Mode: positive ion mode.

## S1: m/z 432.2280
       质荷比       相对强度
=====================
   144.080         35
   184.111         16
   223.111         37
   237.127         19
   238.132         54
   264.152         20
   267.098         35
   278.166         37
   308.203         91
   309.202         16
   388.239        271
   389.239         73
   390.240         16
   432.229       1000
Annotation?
Neutral losses: CO2 to 388.239. By mass alone: 144.080 C10H10N+. Formula: undetermined. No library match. Eluted at 4.7 min.

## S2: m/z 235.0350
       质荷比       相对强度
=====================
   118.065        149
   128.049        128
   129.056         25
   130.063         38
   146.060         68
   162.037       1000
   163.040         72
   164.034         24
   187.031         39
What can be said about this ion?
Likely formula C11H10N2S2 ([M+H]+, ion C11H11N2S2+). Eluted at 6.3 min.
Ranked candidates for C11H10N2S2 [M+H]+: Cyclobrassinin, CSC1=NCc2c([nH]c3ccccc23)S1: 0.45; 2-methylsulfanyl-4,5-dihydro-[1,3]thiazino[5,6-b]indole, CSC1=NCc2[nH]c3ccccc3c2S1: 0.12; CSC1=NCc2c[nH]c3cccc(c23)S1: 0.04; not listed: 0.39
Fragment ions: 162.037 = C9H8NS+ loss of C2H3NS; 128.049 = C9H6N+ loss of C2H5NS2; 118.065 = C8H8N+ loss of C3H3NS2

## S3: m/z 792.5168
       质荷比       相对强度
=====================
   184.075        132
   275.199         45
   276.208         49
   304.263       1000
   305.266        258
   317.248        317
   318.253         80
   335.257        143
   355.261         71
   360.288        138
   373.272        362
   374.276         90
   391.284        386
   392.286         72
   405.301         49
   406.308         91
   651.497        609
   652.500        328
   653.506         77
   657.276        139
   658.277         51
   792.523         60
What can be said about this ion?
Best ion formula, uncertain: C44H75NO9P+. Class: Glycerophospholipids. Eluted at 9.1 min.
Fragment ions: 792.523 = precursor; 651.497 = C42H67O5+ loss of C2H8NO4P; 405.301 = C25H41O4+; 391.284 = C24H39O4+; 373.272 = C24H37O3+; 360.288 = C23H38NO2+; 335.257 = C21H35O3+; 317.248 = C21H33O2+; 304.263 = C20H34NO+; 275.199 = C18H27O2+; 184.075 = C12H10NO+

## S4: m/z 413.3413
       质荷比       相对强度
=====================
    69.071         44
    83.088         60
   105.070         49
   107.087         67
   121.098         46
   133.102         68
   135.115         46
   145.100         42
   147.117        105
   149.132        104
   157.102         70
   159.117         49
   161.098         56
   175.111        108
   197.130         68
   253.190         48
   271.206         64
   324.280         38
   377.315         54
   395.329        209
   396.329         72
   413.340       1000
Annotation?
Likely formula C28H44O2 ([M+H]+, ion C28H45O2+). Eluted at 9.5 min.
Fragment ions: 413.340 = precursor; 395.329 = C28H43O+ loss of H2O; 324.280 = C24H36+•; 271.206 = C19H27O+ loss of C9H18O; 175.111 = C12H15O+; 159.117 = C12H15+; 157.102 = C12H13+; 149.132 = C11H17+; 147.117 = C11H15+; 145.100 = C11H13+; 133.102 = C10H13+; 105.070 = C8H9+; 69.071 = C5H9+

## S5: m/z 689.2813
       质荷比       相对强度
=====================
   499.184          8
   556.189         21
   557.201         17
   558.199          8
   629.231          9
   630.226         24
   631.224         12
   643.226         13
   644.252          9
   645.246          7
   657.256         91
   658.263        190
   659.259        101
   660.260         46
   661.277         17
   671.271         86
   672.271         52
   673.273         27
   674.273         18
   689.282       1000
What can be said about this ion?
Neutral losses: H2O to 671.271, CH4O to 657.256. Formula candidates: C39H42N2NaO8+ 0.16. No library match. Eluted at 6.2 min.

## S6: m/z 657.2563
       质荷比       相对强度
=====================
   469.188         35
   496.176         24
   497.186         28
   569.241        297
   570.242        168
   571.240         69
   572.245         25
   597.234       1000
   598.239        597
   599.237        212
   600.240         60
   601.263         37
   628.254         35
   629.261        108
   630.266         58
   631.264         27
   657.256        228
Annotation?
Neutral losses: CO to 629.261, C2H4O2 to 597.234. Formula: undetermined. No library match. Eluted at 7.8 min.

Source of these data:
Source given for the study: food metagenome
MS platform: maXis
Study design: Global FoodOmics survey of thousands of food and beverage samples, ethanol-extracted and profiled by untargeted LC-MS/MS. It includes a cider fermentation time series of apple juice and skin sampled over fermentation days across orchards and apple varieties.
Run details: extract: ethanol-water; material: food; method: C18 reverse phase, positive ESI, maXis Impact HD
Study: GFOP - Food - Plate1-26;28
